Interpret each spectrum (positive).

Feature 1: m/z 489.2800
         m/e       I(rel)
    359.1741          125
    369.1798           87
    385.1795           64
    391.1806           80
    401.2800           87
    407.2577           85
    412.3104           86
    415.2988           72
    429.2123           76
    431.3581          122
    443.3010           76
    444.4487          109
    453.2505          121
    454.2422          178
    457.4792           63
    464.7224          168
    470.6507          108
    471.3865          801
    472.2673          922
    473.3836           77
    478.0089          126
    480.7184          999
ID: Losses from the precursor: H2O + NH3 to 454.2422. Retention 2.2 min.

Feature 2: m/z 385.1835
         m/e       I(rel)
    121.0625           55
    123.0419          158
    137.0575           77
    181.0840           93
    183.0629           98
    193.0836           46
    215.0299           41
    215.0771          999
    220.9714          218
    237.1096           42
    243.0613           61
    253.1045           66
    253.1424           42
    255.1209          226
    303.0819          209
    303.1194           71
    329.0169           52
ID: Formula candidates: C17H30NaO8+ 0.14. Retention 2.7 min.

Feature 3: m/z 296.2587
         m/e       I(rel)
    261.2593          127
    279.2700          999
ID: Ion formula C18H34NO2+; adduct and structure open. A better scan would help confirm this. Some main peaks are unassigned, so the spectrum may be mixed. Retention 5.8 min.

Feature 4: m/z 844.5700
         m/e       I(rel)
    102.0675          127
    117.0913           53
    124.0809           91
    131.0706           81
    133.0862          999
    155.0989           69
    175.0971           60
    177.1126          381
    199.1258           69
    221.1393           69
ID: Low-mass fragments fit 133.0862 C6H13O3+, 131.0706 C6H11O3+, 117.0913 C6H13O2+. Retention 6.3 min.

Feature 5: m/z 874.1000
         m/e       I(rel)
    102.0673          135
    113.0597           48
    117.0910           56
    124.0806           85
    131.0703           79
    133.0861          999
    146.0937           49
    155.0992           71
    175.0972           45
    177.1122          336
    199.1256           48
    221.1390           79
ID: Low-mass fragments fit 133.0861 C6H13O3+, 131.0703 C6H11O3+, 117.0910 C6H13O2+. Retention 6.7 min.

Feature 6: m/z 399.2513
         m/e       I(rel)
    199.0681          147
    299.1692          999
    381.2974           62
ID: Ion formula C18H40O7P+; adduct and structure open. A better scan would help confirm this. Some main peaks are unassigned, so the spectrum may be mixed. Retention 7.5 min.

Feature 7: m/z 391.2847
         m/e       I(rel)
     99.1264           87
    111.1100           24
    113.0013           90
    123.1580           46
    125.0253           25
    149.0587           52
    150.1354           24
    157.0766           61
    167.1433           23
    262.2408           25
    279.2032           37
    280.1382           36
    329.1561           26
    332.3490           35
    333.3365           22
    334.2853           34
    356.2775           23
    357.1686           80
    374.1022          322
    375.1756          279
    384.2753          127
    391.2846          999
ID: Ion formula C24H39O4+; adduct and structure open. A better scan would help confirm this. Retention 7.5 min.

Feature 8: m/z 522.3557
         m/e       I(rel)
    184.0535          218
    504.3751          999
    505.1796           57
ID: Ion formula C26H53NO7P+; adduct and structure open. A better scan would help confirm this. Some main peaks are unassigned, so the spectrum may be mixed. Retention 8.2 min.

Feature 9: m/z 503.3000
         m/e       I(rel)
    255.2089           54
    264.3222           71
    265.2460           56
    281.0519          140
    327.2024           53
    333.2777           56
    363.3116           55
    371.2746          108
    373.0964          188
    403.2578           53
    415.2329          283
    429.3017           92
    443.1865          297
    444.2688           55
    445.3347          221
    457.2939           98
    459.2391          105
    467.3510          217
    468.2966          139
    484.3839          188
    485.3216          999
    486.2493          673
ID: Ion formula C29H43O7+; adduct and structure open. A better scan would help confirm this. Retention 11.6 min.

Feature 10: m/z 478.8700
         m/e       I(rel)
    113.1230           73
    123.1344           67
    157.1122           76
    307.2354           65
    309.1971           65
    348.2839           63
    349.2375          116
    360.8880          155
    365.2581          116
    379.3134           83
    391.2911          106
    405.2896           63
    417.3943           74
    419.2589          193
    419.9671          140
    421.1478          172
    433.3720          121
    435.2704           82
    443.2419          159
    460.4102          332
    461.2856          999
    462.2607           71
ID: Likely inorganic or metal-containing ion. A better scan would help confirm this. Retention 12.6 min.

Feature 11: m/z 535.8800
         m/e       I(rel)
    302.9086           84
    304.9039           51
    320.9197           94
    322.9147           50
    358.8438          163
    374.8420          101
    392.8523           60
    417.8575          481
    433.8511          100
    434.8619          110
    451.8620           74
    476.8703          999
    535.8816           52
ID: Likely inorganic or metal-containing ion. Retention 13.5 min.

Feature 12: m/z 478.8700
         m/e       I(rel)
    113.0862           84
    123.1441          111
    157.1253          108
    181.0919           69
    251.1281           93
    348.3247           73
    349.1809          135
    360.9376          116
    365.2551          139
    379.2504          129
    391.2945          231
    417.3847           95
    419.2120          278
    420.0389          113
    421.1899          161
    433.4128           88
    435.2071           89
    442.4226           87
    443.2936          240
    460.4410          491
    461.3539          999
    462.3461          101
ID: Likely inorganic or metal-containing ion. A better scan would help confirm this. Retention 13.5 min.

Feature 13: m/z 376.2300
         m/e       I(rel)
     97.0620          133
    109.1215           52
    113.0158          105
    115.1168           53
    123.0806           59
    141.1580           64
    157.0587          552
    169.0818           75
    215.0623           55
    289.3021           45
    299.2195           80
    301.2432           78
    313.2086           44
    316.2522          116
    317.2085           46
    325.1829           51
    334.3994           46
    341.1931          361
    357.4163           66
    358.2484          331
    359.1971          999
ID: Losses from the precursor: H2O + NH3 to 341.1931. Low-mass fragments fit 123.0806 C8H11O+. Retention 13.9 min.

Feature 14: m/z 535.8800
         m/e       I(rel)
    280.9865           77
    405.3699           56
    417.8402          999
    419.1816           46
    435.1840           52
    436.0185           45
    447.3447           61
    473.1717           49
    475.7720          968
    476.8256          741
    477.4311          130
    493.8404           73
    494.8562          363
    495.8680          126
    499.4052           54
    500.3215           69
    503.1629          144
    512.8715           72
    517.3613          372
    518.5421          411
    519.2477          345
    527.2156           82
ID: Likely inorganic or metal-containing ion. A better scan would help confirm this. Retention 15.2 min.

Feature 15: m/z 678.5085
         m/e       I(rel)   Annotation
    184.0364          999 C4H11NO5P+
    185.0284          150
    661.4073          136
ID: Tentatively the lipid PC 28:0 (C36H72NO8P, [M+H]+). A better scan would help confirm this. Retention 16.1 min.

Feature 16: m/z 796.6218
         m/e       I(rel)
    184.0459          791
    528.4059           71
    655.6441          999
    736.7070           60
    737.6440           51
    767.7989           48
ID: Ion formula probably C46H87NO7P+. Retention 22.2 min.

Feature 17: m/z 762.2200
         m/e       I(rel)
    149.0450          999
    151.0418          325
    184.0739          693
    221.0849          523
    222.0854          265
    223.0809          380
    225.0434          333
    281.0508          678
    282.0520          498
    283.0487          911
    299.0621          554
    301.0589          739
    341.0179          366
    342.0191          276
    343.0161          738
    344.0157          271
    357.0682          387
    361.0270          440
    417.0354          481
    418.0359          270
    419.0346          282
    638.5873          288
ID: No annotation. Retention 22.8 min.

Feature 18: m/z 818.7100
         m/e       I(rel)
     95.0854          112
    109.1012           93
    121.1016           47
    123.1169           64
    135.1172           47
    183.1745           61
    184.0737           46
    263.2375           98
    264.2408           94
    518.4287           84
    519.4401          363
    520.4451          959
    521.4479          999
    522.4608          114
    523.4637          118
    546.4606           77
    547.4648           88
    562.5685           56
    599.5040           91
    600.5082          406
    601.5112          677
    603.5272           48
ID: Low-mass fragments fit 123.1169 C9H15+, 109.1012 C8H13+, 95.0854 C7H11+. Retention 26.3 min.

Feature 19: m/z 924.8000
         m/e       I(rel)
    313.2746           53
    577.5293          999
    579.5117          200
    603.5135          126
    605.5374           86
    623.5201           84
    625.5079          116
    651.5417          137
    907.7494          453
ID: Ion formula C59H106NO6+; adduct and structure open. A better scan would help confirm this. Retention 27.9 min.

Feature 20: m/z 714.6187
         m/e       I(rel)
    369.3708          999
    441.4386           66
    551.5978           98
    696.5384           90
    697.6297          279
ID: Ion formula probably C49H80NO2+. A better scan would help confirm this. Retention 28.1 min.

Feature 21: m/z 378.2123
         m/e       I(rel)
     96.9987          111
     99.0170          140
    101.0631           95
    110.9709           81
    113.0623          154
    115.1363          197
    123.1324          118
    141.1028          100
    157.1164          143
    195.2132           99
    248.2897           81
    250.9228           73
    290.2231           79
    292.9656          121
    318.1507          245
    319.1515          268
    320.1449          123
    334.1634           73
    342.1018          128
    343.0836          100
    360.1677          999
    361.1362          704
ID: Low-mass fragments fit 141.1028 C7H13N2O+. Retention 31.6 min.

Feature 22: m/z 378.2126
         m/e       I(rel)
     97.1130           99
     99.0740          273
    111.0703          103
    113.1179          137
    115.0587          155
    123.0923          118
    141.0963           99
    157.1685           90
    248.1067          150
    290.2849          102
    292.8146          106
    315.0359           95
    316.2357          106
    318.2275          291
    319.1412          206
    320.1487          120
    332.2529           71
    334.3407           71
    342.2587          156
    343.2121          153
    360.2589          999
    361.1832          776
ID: Low-mass fragments fit 123.0923 C7H11N2+. Retention 32.7 min.

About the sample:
Organism or sample type: Homo sapiens
MS platform: LTQ Velos ETD
Preparation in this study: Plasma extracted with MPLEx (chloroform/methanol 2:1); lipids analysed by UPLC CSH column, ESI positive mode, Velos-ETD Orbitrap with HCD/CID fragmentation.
Material: blood plasma
Clinical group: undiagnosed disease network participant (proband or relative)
Method: LC-MS/MS lipidomics, positive mode
Project: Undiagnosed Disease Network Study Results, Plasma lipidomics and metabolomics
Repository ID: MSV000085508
